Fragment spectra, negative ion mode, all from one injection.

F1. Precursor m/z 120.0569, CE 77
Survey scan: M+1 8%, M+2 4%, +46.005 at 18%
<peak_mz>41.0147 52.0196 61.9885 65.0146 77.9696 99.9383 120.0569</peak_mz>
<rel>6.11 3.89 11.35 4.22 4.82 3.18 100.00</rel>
Tentative composition C6H6N3-. A better scan would help confirm this. It comes off at 19.4 min.

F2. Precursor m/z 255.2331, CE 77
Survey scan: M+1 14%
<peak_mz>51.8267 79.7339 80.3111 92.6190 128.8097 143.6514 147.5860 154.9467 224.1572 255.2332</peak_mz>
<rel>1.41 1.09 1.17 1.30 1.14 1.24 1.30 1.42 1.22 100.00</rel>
Ion formula C16H31O2-; adduct and structure open. A better scan would help confirm this. It comes off at 19.4 min.

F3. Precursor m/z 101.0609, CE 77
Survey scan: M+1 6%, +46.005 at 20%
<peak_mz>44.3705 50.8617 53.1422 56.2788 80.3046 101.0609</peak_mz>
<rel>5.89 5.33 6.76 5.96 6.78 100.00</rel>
Ion formula C5H9O2-; adduct and structure open. A better scan would help confirm this. It comes off at 19.4 min.

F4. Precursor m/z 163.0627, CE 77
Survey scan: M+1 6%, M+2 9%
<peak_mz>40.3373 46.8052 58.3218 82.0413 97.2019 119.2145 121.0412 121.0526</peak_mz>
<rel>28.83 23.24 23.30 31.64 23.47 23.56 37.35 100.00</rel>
Ion C7H7N4O-, likely [M-H]- of C7H8N4O; structure open. It comes off at 19.4 min.
Assigned peaks: 82.0413 C3H4N3- loss of C4H3NO; 121.0412 C6H5N2O- loss of CH2N2; 121.0526 C5H5N4- loss of C2H2O
Candidates for C7H8N4O [M-H]-, with the chance of each: 2,5-dimethyl-1H-[1,2,4]triazolo[1,5-a]pyrimidin-7-one, Cc1cc(=O)n2[nH]c(C)nc2n1 (0.07); N-(4-cyano-1-methylpyrazol-5-yl)acetamide, CC(=O)Nc1c(C#N)cnn1C (0.04); CC(=O)Nc1cc(C)nn1C#N (in silico) (0.03); none of these (0.86)

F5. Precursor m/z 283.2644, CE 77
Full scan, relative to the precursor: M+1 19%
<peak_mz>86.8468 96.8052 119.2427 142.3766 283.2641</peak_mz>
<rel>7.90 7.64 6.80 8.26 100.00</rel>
Ion formula C18H35O2-; adduct and structure open. A better scan would help confirm this. It comes off at 19.4 min.

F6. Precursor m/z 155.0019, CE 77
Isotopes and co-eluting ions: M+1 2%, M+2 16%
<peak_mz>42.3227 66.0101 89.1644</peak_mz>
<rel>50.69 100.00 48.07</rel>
Tentative composition C3H7O5S-. A better scan would help confirm this. It comes off at 19.4 min.

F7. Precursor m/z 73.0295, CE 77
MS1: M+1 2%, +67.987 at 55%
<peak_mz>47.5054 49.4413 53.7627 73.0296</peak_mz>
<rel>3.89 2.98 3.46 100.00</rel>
Ion formula C3H5O2-; adduct and structure open. A better scan would help confirm this. It comes off at 19.4 min.

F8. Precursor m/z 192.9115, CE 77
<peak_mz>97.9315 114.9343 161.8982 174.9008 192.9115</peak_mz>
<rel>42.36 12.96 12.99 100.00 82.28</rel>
Reads as inorganic or metal-containing ion. A better scan would help confirm this. It comes off at 19.4 min.

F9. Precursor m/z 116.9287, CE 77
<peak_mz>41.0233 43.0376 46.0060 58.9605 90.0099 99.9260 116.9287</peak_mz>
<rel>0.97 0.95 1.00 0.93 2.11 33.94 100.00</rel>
Reads as inorganic or metal-containing ion. It comes off at 19.4 min.

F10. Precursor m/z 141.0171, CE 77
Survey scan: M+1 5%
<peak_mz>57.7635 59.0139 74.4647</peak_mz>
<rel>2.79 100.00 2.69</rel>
Tentative composition C4H6NaO4-. Another ion of the same compound would help confirm this. It comes off at 19.4 min.
Assigned peaks: 59.0139 C2H3O2- loss of C2H3NaO2

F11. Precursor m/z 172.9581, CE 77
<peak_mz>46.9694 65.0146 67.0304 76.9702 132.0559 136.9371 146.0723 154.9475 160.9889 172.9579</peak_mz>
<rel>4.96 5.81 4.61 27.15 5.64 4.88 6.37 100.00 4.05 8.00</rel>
Tentative composition C2H5O5S2-. A better scan would help confirm this. The spectrum may be mixed. It comes off at 19.4 min.
Assigned peaks: 76.9702 CHO2S- loss of CH4O3S; 136.9371 C2HO3S2- loss of 2 H2O; 154.9475 C2H3O4S2- loss of H2O; 172.9579 precursor

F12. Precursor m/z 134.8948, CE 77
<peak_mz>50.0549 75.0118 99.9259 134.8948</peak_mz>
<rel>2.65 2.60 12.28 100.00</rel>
Reads as inorganic or metal-containing ion. A better scan would help confirm this. It comes off at 19.4 min.

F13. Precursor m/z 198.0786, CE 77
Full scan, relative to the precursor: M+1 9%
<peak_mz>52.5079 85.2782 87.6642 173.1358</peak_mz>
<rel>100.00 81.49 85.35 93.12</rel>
Tentative composition C10H8N5-. A better scan would help confirm this. Much of the strong signal is not assigned to this ion. It comes off at 19.4 min.

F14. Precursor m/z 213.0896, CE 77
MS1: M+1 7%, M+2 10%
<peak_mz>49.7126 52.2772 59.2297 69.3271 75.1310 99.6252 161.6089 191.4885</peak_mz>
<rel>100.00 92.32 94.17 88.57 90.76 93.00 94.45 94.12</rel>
Tentative composition C10H9N6-. A better scan would help confirm this. Much of the strong signal is not assigned to this ion. It comes off at 19.4 min.

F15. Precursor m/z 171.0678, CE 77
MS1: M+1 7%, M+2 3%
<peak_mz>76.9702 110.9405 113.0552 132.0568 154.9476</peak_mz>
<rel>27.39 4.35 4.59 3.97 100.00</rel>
Ion formula C9H7N4-; adduct and structure open. A better scan would help confirm this. Much of the strong signal is not assigned to this ion. It comes off at 19.4 min.

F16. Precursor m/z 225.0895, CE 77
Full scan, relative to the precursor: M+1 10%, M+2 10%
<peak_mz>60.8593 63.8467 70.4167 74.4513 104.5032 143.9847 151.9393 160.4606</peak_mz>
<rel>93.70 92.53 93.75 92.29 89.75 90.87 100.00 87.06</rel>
Tentative composition C11H9N6-. A better scan would help confirm this. Much of the strong signal is not assigned to this ion. It comes off at 19.4 min.

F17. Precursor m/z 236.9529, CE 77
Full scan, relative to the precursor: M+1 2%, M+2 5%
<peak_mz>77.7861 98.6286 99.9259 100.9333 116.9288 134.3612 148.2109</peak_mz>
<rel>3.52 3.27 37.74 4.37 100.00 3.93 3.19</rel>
Reads as inorganic or metal-containing ion. A better scan would help confirm this. It comes off at 19.4 min.

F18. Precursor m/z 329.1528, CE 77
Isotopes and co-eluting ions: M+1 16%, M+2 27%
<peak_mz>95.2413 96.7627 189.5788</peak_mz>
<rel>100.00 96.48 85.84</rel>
Tentative composition C17H26ClO4-. A better scan would help confirm this. Much of the strong signal is not assigned to this ion. It comes off at 19.4 min.

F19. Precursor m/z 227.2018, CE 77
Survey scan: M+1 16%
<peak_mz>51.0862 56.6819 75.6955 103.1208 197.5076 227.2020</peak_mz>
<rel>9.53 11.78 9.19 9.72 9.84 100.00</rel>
Ion formula C14H27O2-; adduct and structure open. A better scan would help confirm this. It comes off at 19.4 min.

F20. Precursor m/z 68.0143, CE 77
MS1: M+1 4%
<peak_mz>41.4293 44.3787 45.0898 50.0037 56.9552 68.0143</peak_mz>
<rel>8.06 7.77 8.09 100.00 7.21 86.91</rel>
Ion C3H2NO-, likely [M-H]- of C3H3NO; structure open. A better scan would help confirm this. It comes off at 19.4 min.
Assigned peaks: 50.0037 C3N- loss of H2O; 68.0143 precursor

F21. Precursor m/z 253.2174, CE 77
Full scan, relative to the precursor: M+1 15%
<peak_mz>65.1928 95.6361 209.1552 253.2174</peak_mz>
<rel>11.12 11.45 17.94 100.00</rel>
Ion formula C16H29O2-; adduct and structure open. A better scan would help confirm this. It comes off at 19.4 min.

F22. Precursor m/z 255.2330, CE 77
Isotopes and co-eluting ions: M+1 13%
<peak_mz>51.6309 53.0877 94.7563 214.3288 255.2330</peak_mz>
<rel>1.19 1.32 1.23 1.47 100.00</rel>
Ion formula C16H31O2-; adduct and structure open. A better scan would help confirm this. It comes off at 19.4 min.

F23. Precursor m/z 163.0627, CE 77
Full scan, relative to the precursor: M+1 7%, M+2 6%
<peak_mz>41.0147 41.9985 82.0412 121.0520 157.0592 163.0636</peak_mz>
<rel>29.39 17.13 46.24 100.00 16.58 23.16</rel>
Ion C7H7N4O-, likely [M-H]- of C7H8N4O; structure open. It comes off at 19.4 min.
Assigned peaks: 41.9985 CNO-; 82.0412 C3H4N3- loss of C4H3NO; 121.0520 C5H5N4- loss of C2H2O; 163.0636 precursor
Candidates for C7H8N4O [M-H]-, with the chance of each: 2,5-dimethyl-1H-[1,2,4]triazolo[1,5-a]pyrimidin-7-one, Cc1cc(=O)n2[nH]c(C)nc2n1 (0.11); 3,7-dimethyl-1H-[1,2,4]triazolo[4,3-a]pyrimidin-5-one, Cc1cc(=O)n2c(C)n[nH]c2n1 (0.03); none of these (0.86)

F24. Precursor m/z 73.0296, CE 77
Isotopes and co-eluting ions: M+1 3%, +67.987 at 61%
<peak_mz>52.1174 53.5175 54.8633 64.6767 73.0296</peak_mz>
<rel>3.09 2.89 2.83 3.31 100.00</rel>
Ion formula C3H5O2-; adduct and structure open. A better scan would help confirm this. It comes off at 19.4 min.

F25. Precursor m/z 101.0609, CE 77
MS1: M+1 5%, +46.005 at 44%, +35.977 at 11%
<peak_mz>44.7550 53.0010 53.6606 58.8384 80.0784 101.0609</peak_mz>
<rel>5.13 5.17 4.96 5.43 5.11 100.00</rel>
Ion formula C5H9O2-; adduct and structure open. A better scan would help confirm this. It comes off at 19.4 min.

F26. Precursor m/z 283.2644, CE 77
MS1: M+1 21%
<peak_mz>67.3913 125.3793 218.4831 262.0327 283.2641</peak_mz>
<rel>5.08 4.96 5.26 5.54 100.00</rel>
Ion formula C18H35O2-; adduct and structure open. A better scan would help confirm this. It comes off at 19.4 min.

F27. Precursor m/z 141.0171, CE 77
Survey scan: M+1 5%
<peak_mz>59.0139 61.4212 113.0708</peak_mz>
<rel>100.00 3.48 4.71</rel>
Tentative composition C4H6NaO4-. Another ion of the same compound would help confirm this. It comes off at 19.5 min.
Assigned peaks: 59.0139 C2H3O2- loss of C2H3NaO2

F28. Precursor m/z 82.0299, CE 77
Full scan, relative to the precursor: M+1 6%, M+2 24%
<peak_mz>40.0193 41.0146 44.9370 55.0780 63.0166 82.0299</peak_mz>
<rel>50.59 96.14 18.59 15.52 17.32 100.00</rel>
Tentative composition C4H4NO-. It comes off at 19.5 min.

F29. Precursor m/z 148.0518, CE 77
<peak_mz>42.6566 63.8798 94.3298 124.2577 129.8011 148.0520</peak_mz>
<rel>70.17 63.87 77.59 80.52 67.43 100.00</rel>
Tentative composition C7H6N3O-. A better scan would help confirm this. Much of the strong signal is not assigned to this ion. It comes off at 19.5 min.

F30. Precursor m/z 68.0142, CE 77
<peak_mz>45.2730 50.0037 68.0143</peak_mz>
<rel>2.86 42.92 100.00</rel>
Ion C3H2NO-, likely [M-H]- of C3H3NO; structure open. A better scan would help confirm this. It comes off at 19.5 min.
Assigned peaks: 50.0037 C3N- loss of H2O; 68.0143 precursor

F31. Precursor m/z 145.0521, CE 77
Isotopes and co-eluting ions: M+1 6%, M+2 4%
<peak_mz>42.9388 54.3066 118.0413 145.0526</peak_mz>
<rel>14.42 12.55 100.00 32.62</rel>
Ion C7H5N4-, likely [M-H]- of C7H6N4; structure open. A better scan would help confirm this. It comes off at 19.5 min.
Assigned peaks: 118.0413 C6H4N3- loss of HCN; 145.0526 precursor
Candidates for C7H6N4 [M-H]-, with the chance of each: 2-[2-(cyanomethyl)-1H-imidazol-5-yl]acetonitrile, N#CCc1cnc(CC#N)[nH]1 (0.10); none of these (0.90)

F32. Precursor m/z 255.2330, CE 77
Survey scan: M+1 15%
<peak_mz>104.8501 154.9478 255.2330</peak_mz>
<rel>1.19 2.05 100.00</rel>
Ion formula C16H31O2-; adduct and structure open. A better scan would help confirm this. It comes off at 19.5 min.

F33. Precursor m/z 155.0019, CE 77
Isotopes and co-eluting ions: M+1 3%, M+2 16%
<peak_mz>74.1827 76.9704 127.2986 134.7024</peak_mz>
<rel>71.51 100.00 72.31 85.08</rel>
Tentative composition C3H7O5S-. A better scan would help confirm this. It comes off at 19.5 min.

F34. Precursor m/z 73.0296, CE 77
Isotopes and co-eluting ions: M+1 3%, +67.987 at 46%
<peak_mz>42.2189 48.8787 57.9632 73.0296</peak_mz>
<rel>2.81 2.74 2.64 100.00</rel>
Tentative composition C3H5O2-. A better scan would help confirm this. It comes off at 19.5 min.

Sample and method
Sample origin: Escherichia coli
Mass spectrometer: Thermo Orbitrap Exploris 240
Sample: strain: clinical isolate; material: bacterial cell pellet; time: 2 h; dose: 4x MIC; timepoint: 2h; sample source: E coli bacteria medium supernatant
Project: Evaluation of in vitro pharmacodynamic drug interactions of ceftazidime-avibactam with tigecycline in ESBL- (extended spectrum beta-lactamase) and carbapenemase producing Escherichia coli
